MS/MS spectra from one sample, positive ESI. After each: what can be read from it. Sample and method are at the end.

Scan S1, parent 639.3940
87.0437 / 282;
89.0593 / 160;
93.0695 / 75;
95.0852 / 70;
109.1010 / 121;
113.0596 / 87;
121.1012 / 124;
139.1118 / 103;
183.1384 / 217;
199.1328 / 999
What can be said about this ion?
Formula candidates: C31H59O13+, score 0.75. Top candidate: [M+H]+ of C31H58O13. Under C31H59O13+: main product ions: 199.1328 C11H19O3+, 183.1384 C11H19O2+, 139.1118 C9H15O+, 121.1012 C9H13+, 113.0596 C6H9O2+, 109.1010 C8H13+, 95.0852 C7H11+, 93.0695 C7H9+, 89.0593 C4H9O2+, 87.0437 C4H7O2+. It comes off at 14.0 min.

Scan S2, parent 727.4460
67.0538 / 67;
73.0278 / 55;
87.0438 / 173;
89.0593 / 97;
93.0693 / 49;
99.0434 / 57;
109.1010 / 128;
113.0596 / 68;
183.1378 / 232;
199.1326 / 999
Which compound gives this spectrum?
Formula candidates: C35H67O15+, score 0.79. Top candidate: [M+H]+ of C35H66O15. Under C35H67O15+: assigned ions: 199.1326 C11H19O3+, 183.1378 C11H19O2+, 113.0596 C6H9O2+, 109.1010 C8H13+, 99.0434 C5H7O2+, 93.0693 C7H9+, 89.0593 C4H9O2+, 87.0438 C4H7O2+, 73.0278 C3H5O2+, 67.0538 C5H7+. It comes off at 14.2 min.

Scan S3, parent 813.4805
194.9545 / 5;
409.1041 / 5 <C24H18NaO5+>;
507.2672 / 5;
571.0364 / 6;
595.3266 / 46 <C39H44N2NaO2+>;
596.3315 / 14;
623.3091 / 5;
719.8623 / 5;
781.4517 / 14 <C49H62N2NaO5+ loss of CH4O>;
813.4800 / 999 <C50H66N2NaO6+ precursor>
Annotation?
Best ion formula, uncertain: C50H66N2NaO6+. (p = 0.57). It comes off at 14.1 min.

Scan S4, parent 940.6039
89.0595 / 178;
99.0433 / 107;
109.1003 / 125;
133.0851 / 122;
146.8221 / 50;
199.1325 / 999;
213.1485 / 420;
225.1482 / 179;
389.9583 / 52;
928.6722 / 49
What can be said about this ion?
Fragments with one fitting formula: 109.1003 C8H13+, 89.0595 C4H9O2+. Commonly read as 89.0595 (polyethylene glycol unit), though other structures fit. It comes off at 14.4 min.

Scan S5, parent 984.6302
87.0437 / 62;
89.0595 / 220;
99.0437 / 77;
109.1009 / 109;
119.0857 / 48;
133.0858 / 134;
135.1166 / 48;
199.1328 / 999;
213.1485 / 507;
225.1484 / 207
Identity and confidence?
Fragments with one fitting formula: 133.0858 C6H13O3+, 109.1009 C8H13+, 99.0437 C5H7O2+, 89.0595 C4H9O2+, 87.0437 C4H7O2+. Commonly read as 89.0595 (polyethylene glycol unit), though other structures fit. It comes off at 14.5 min.

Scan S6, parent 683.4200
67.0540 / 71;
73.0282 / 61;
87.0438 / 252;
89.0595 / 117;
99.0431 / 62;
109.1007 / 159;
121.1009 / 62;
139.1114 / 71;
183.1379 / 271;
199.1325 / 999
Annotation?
Formula candidates: C33H63O14+, score 0.77. Top candidate: [M+H]+ of C33H62O14. Under C33H63O14+: assigned ions: 199.1325 C11H19O3+, 183.1379 C11H19O2+, 139.1114 C9H15O+, 121.1009 C9H13+, 109.1007 C8H13+, 99.0431 C5H7O2+, 89.0595 C4H9O2+, 87.0438 C4H7O2+, 73.0282 C3H5O2+, 67.0540 C5H7+. It comes off at 14.1 min.

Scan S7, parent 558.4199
59.0489 / 652 <C3H7O+>;
89.0594 / 51 <C4H9O2+>;
109.1007 / 53 <C8H13+>;
115.0751 / 72 <C6H11O2+>;
117.0908 / 355 <C6H13O2+>;
133.0857 / 34;
175.1320 / 57 <C9H19O3+>;
199.1326 / 999 <C11H19O3+>;
213.1481 / 99 <C12H21O3+>;
239.1636 / 78 <C14H23O3+>
Identity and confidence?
[M+NH4]+ of C27H56O10; probably PPG (9), CC(O)COC(C)COC(C)COC(C)COC(C)COC(C)COC(C)COC(C)COC(C)CO or a near isomer. (p = 0.71). It comes off at 14.3 min.
Ranked candidates for C27H56O10 [M+NH4]+: 37% PPG (9), CC(O)COC(C)COC(C)COC(C)COC(C)COC(C)COC(C)COC(C)COC(C)CO | 63% other

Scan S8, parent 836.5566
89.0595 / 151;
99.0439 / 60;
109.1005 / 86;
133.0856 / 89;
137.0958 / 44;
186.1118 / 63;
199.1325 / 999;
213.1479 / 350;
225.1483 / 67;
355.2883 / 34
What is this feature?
Fragments with one fitting formula: 133.0856 C6H13O3+, 109.1005 C8H13+, 99.0439 C5H7O2+, 89.0595 C4H9O2+. Commonly read as 89.0595 (polyethylene glycol unit), though other structures fit. It comes off at 14.2 min.

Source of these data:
Source given for the study: environmental samples
Acquired on: Q Exactive
Preparation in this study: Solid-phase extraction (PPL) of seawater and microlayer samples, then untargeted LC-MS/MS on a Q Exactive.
Run details: setting: seaspray mesocosm; material: sea surface microlayer; extract: solid-phase extraction (PPL)
Study: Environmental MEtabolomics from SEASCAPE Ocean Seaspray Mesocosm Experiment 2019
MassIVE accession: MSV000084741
